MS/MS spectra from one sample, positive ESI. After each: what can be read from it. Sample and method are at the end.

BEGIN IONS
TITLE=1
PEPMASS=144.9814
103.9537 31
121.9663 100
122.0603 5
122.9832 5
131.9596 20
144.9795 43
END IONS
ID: Best ion formula, uncertain: C5H2N2NaS+. A better scan would help confirm this. Some main peaks are unassigned, so the spectrum may be mixed. Retention 569 s.

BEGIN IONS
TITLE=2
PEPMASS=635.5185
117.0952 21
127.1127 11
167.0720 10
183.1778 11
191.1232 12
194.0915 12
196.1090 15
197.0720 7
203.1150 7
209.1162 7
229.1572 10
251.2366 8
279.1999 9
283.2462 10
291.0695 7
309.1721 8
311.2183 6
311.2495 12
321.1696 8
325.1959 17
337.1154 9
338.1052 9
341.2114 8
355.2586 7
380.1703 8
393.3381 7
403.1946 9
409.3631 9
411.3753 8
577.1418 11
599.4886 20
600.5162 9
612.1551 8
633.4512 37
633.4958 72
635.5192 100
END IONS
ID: Best ion formula, uncertain: C39H71O6+. A better scan would help confirm this. Retention 570 s.

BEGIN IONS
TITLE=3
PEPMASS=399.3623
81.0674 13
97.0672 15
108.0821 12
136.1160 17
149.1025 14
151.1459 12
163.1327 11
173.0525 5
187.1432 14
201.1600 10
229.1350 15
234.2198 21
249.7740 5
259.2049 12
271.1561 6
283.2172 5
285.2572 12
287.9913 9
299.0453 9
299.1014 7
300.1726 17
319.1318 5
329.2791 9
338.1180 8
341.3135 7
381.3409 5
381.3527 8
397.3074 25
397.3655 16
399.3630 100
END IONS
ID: Neutral losses: H2O to 381.3527. Low-mass fragments fit 163.1327 C8H19O3+, 108.0821 C7H10N+. No confident formula. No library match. Retention 577 s.

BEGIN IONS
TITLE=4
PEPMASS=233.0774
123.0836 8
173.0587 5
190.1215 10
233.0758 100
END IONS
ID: Best ion formula, uncertain: C11H14NaO4+. Retention 584 s.

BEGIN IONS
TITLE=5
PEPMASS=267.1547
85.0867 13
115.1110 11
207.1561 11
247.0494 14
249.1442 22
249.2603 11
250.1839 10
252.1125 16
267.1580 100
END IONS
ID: Composition C13H24NaO4+; not identified further. A better scan would help confirm this. Retention 585 s.

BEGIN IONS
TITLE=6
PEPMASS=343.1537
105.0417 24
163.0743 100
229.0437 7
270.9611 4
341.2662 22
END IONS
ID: Likely Di(propylene glycol) dibenzoate, CC(COCC(C)OC(=O)c1ccccc1)OC(=O)c1ccccc1 (C20H22O5, [M+H]+). A better scan would help confirm this. Retention 590 s.
Annotated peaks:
  163.0743: C10H11O2+ (piece *CC(C)OC(=O)c1ccccc1)
Chance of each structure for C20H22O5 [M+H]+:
  Di(propylene glycol) dibenzoate, CC(COCC(C)OC(=O)c1ccccc1)OC(=O)c1ccccc1 0.77
  2-(2-benzoyloxypropoxy)propyl benzoate, CC(COC(=O)c1ccccc1)OCC(C)OC(=O)c1ccccc1 0.06
  other 0.17

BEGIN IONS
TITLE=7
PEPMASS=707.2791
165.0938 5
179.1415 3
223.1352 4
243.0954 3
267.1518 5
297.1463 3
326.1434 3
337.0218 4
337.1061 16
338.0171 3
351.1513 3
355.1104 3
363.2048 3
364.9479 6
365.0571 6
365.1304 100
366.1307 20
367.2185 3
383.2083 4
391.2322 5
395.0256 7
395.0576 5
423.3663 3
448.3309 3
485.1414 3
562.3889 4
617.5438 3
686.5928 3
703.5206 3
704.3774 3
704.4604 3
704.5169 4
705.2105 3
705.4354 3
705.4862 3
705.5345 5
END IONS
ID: Best ion formula, uncertain: C40H44NaO10+. Another ion of the same compound would help confirm this. Retention 590 s.
Annotated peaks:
  223.1352: C13H19O3+
  337.0218: C14H9O10+

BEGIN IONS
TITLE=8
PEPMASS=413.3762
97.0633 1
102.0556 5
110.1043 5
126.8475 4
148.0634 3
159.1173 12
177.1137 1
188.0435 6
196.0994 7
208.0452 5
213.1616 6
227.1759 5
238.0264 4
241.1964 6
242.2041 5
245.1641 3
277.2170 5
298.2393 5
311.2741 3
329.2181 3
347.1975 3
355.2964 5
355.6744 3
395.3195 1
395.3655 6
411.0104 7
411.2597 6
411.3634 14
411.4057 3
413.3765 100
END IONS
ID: Best ion formula, uncertain: C29H49O+. Retention 592 s.

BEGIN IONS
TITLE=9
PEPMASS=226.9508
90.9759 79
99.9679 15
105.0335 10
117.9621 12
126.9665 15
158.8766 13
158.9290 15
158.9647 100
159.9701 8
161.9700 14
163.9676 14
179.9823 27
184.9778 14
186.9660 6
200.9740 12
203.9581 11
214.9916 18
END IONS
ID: Reads as salt cluster ion (C3HO4F3Na3+). A better scan would help confirm this. Retention 596 s.

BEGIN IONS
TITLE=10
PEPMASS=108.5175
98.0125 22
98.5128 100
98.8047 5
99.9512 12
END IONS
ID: Reads as inorganic or metal-containing ion. A better scan would help confirm this. Retention 597 s.

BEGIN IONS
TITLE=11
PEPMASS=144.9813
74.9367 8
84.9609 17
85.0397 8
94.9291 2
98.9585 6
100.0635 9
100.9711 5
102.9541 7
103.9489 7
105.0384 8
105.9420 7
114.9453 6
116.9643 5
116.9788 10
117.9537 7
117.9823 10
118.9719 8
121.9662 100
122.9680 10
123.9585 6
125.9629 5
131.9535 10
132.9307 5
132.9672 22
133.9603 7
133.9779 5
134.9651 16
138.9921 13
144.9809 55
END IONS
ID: Neutral losses: C2H4O2 to 84.9609. No confident formula. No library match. Retention 598 s.

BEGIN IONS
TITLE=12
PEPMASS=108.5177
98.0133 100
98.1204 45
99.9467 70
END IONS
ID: Reads as inorganic or metal-containing ion. A better scan would help confirm this. Retention 599 s.

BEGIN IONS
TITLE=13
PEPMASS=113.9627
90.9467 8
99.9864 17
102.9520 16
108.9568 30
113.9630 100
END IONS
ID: Reads as iron adduct ion (FeC2H4NO+). A better scan would help confirm this. Retention 599 s.

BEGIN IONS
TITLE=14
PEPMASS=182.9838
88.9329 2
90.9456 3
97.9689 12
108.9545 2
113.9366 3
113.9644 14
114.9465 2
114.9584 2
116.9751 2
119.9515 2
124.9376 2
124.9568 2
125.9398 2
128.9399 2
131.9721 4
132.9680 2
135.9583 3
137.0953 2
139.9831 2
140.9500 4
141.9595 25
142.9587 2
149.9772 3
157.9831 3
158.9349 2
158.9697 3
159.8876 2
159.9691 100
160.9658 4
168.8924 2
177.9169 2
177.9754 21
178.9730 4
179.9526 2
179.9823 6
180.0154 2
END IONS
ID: Reads as inorganic or metal-containing ion. Retention 600 s.

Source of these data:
Source: Homo sapiens
Mass spectrometer: maXis
Method: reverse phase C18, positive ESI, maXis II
Clinical group: deceased
Material: skin swab
Extract: 80% methanol
Treatment: decomposition of donor body outdoors
Data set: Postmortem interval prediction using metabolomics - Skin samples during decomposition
